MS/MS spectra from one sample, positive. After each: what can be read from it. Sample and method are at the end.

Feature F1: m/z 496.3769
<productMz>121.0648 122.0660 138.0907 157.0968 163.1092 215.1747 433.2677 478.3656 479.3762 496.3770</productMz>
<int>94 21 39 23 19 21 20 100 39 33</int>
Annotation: Tentative composition C32H50NO3+. Retention 9.8 min.

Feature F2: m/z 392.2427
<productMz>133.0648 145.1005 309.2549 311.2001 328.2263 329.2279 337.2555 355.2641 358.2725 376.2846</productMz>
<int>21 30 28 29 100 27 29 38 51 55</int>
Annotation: Composition C22H34NO5+; not identified further. Much of the strong signal is not assigned to this ion. Retention 7.0 min.

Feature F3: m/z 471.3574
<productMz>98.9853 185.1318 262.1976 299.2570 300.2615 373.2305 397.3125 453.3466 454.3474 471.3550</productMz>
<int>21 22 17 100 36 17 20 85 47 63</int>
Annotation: Tentative composition C29H47N2O3+. Retention 8.7 min.

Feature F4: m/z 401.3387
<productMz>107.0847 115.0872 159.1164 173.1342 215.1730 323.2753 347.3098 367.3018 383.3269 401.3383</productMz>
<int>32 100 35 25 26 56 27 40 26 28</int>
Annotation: Tentative composition C27H45O2+. A better scan would help confirm this. Much of the strong signal is not assigned to this ion. Retention 8.2 min.

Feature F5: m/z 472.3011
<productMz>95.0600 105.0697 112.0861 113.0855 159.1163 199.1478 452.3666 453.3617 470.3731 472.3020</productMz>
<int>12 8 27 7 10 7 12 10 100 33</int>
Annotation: Tentative composition C26H43NNaO5+. A better scan would help confirm this. Much of the strong signal is not assigned to this ion. Retention 7.3 min.

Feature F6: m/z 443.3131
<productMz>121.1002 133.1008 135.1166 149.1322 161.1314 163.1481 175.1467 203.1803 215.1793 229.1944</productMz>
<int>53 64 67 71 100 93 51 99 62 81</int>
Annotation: Low-mass fragments fit 163.1481 C12H19+, 161.1314 C12H17+, 149.1322 C11H17+, 135.1166 C10H15+, 133.1008 C10H13+, 121.1002 C9H13+. No confident formula. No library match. Retention 10.4 min.

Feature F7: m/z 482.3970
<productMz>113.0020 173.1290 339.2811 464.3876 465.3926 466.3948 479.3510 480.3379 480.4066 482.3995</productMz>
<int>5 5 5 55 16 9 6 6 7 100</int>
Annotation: Neutral losses: H2O to 464.3876. Formula candidates: C32H52NO2+ 0.70. Top candidate: [M+H]+ of C32H51NO2. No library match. Retention 11.0 min.

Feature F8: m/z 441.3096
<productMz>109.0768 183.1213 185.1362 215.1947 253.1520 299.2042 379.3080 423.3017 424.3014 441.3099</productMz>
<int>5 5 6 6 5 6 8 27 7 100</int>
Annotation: No confident formula. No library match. Retention 7.6 min.

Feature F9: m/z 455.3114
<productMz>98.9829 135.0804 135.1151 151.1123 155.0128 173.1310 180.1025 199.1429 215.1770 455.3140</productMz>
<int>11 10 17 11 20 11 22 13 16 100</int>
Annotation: Composition C27H44NaO4+; not identified further. Another ion of the same compound would help confirm this. Retention 9.4 min.

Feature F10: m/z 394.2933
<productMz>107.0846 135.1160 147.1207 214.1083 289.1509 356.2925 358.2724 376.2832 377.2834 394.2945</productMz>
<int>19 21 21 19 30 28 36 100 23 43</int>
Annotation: Tentative composition C23H40NO4+. Much of the strong signal is not assigned to this ion. Retention 6.9 min.

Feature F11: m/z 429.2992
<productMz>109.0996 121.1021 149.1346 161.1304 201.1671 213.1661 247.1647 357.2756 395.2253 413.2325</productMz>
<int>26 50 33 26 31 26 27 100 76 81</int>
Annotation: Tentative composition C27H41O4+. A better scan would help confirm this. Much of the strong signal is not assigned to this ion. Retention 8.3 min.

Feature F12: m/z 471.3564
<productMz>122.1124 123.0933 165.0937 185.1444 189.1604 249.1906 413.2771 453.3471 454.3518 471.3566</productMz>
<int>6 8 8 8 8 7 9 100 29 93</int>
<ion>"" "" "" "" "" "" "C25H37N2O3+ (C4H10 lost)" "C29H45N2O2+ (H2O lost)" "" "C29H47N2O3+ precursor"</ion>
Annotation: Tentative composition C29H47N2O3+. Estimated probability 0.54. Retention 8.2 min.

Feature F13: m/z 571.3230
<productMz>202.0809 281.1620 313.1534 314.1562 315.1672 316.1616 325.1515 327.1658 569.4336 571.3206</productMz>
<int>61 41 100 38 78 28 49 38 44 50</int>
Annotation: No confident formula. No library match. Retention 8.3 min.

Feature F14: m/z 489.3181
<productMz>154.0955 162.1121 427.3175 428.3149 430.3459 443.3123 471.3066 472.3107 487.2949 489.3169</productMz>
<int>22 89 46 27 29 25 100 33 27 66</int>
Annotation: Tentative composition C27H46NaO6+. Retention 7.6 min.

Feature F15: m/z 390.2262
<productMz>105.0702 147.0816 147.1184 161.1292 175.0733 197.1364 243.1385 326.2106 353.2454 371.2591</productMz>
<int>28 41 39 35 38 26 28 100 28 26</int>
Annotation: Tentative composition C22H32NO5+. Much of the strong signal is not assigned to this ion. Retention 6.8 min.

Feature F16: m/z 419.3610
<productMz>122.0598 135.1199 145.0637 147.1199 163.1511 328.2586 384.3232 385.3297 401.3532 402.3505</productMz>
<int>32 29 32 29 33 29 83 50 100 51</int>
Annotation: Neutral losses: H2O + NH3 to 384.3232. No confident formula. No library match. Retention 8.9 min.

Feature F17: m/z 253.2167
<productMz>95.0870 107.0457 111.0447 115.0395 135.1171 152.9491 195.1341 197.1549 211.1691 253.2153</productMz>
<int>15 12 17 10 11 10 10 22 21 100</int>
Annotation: Tentative composition C16H29O2+. Retention 9.1 min.

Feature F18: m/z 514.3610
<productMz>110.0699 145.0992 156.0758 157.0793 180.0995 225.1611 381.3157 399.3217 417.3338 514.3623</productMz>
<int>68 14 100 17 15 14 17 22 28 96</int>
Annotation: Low-mass fragments fit 156.0758 C6H10N3O2+. No confident formula. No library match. Retention 7.1 min.

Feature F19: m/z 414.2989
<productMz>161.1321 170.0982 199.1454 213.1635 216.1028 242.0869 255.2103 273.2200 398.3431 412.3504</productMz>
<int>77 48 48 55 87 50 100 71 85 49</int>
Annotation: Tentative composition C26H40NO3+. Much of the strong signal is not assigned to this ion. Retention 6.8 min.

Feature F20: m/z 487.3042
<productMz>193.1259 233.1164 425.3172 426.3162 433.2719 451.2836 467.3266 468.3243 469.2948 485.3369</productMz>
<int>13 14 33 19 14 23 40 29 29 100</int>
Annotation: Tentative composition C29H43O6+. Much of the strong signal is not assigned to this ion. Retention 9.0 min.

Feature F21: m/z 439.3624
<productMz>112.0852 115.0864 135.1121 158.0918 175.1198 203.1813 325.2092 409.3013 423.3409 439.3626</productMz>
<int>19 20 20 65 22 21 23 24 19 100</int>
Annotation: Composition C24H47N4O3+; not identified further. A better scan would help confirm this. Retention 9.0 min.

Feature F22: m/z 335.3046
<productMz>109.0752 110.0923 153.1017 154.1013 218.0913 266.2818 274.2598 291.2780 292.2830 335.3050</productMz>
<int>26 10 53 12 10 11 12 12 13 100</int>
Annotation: Low-mass fragments fit 109.0752 C6H9N2+. Formula candidates: C21H39N2O+ 0.14. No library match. Retention 9.3 min.

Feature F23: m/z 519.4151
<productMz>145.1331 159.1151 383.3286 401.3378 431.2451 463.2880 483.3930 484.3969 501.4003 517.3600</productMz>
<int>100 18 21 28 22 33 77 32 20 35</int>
<ion>"C7H17N2O+" "" "C27H43O+" "" "" "" "C31H51N2O2+ (2 H2O lost)" "" "C31H53N2O3+ (H2O lost)" ""</ion>
Annotation: Ion C31H55N2O4+, likely [M+H]+ of C31H54N2O4; structure open. Likely class: Steroids and steroid derivatives. Estimated probability 0.71. Retention 7.6 min.
Chance of each structure for C31H54N2O4 [M+H]+: CC(=O)NCCCCCNC(=O)CCC(C)C1CCC2C3CCC4CC(O)CCC4(C)C3CC(O)C12C (in silico) 11%; none of these 89%

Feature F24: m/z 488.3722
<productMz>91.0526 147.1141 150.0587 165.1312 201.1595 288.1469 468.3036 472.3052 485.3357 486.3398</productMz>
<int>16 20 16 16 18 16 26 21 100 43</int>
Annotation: Tentative composition C30H50NO4+. Much of the strong signal is not assigned to this ion. Retention 8.7 min.

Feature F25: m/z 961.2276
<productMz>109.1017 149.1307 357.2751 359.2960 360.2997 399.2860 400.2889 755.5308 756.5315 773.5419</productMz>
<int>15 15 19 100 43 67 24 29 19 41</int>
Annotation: Low-mass fragments fit 109.1017 C8H13+. No confident formula. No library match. Retention 10.0 min.

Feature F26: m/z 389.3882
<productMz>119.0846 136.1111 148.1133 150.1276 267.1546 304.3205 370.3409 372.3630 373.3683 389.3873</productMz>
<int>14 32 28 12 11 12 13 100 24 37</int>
<ion>"C9H11+" "C9H14N+" "" "C10H16N+" "" "" "" "C26H46N+ (NH3 lost)" "" "C26H49N2+ precursor"</ion>
Annotation: Tentative composition C26H49N2+. Estimated probability 0.63. Retention 11.2 min.

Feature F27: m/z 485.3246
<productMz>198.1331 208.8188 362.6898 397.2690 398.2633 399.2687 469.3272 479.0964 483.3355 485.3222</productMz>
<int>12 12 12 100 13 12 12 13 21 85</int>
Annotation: Tentative composition C28H46NaO5+. Another ion of the same compound would help confirm this. Retention 10.9 min.

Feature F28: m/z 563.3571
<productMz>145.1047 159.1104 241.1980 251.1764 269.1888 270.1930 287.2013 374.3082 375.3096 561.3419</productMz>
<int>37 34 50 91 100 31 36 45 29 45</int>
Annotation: Tentative composition C32H51O8+. A better scan would help confirm this. Much of the strong signal is not assigned to this ion. Retention 8.2 min.

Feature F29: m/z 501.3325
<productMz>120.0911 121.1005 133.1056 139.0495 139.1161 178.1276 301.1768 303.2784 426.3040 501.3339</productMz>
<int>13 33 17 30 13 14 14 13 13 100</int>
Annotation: Tentative composition C29H45N2O5+. Retention 10.6 min.

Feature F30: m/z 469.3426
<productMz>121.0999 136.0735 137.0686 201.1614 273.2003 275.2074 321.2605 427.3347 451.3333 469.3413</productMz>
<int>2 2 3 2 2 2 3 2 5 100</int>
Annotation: Tentative composition C29H45N2O3+. A better scan would help confirm this. Retention 10.8 min.

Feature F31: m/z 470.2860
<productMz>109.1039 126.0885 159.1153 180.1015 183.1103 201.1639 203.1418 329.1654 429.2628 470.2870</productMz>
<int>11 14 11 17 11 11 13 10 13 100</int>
<ion>"" "C5H13NNaO+" "C12H15+" "C10H14NO2+" "" "C15H21+" "C14H19O+" "" "C26H37O5+ (H4NNa lost)" "C26H41NNaO5+ precursor"</ion>
Annotation: Ion C26H41NNaO5+, likely [M+Na]+ of C26H41NO5; structure open. Another ion of the same compound would help confirm this. Estimated probability 0.88. Retention 6.9 min.

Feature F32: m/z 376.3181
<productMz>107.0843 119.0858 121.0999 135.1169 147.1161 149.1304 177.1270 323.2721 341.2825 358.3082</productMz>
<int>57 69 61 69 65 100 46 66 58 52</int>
<ion>"C8H11+" "C9H11+" "C9H13+" "C10H15+" "C11H15+" "" "C12H17O+" "C24H35+ (2 H2O + NH3 lost)" "C24H37O+ (H2O + NH3 lost)" "C24H40NO+ (H2O lost)"</ion>
Annotation: Composition C24H42NO2+; not identified further. Likely class: Steroids and steroid derivatives. Estimated probability 1.00. Retention 8.8 min.

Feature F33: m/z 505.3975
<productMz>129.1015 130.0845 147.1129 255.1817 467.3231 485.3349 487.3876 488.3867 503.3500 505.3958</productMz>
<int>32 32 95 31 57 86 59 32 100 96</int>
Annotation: Tentative composition C30H53N2O4+. A better scan would help confirm this. Much of the strong signal is not assigned to this ion. Retention 7.1 min.

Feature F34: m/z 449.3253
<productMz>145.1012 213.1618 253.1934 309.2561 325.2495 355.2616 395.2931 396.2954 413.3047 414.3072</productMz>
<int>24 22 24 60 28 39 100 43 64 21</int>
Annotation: Tentative composition C27H45O5+. Another ion of the same compound would help confirm this. Retention 8.0 min.

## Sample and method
The study covers: Homo sapiens, Rattus norvegicus
MS platform: maXis
Preparation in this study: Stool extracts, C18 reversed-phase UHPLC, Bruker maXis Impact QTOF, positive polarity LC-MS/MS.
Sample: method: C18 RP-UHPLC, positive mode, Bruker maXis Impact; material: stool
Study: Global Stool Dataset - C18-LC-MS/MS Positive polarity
Keywords: Stool
MassIVE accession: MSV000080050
